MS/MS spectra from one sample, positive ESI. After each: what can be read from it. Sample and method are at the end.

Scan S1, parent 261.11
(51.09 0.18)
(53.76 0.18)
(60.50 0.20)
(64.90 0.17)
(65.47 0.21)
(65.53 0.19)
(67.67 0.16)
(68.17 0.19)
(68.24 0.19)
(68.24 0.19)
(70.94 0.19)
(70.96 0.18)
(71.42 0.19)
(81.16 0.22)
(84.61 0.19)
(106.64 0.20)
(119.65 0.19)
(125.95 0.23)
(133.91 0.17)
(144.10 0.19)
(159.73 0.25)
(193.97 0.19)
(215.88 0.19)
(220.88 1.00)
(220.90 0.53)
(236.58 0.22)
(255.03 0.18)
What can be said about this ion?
Ion formula C13H18NaO4+; adduct and structure open. Another ion of the same compound would help confirm this. RT = 4.5 min Collision energy 30.

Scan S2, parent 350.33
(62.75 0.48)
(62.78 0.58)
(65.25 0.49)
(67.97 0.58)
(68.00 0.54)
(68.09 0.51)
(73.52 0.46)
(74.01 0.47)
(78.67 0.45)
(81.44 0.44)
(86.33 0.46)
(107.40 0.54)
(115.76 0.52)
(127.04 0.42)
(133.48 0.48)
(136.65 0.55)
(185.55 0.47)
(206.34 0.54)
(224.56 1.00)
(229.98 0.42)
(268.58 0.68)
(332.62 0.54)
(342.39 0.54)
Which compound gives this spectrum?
Ion formula probably C19H44NO4+. This scan alone may not settle the call. RT = 4.4 min Collision energy 30.

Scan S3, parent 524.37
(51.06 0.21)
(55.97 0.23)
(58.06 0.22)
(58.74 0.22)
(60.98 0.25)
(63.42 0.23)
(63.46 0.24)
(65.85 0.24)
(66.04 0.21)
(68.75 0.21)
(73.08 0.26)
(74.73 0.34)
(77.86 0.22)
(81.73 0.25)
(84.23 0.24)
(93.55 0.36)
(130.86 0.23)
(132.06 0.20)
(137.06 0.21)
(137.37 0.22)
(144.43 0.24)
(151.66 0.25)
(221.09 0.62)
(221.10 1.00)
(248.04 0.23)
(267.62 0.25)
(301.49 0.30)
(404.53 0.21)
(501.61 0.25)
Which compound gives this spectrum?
Ion formula C26H55NO7P+; adduct and structure open. This scan alone may not settle the call. RT = 4.4 min Collision energy 30.

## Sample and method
Mass spectrometer: Thermo Q Exactive HF-X Orbitrap
Run details: run type: pooled QC; method: reversed phase C30, polarity switching; chromatography: Reversed phase; Thermo Accucore C30 (150 x 2.1 mm, 2.6 µm); sample source: Plasma VLDL Fraction; sec fraction: QC Pool; material: Blood (plasma)
Project: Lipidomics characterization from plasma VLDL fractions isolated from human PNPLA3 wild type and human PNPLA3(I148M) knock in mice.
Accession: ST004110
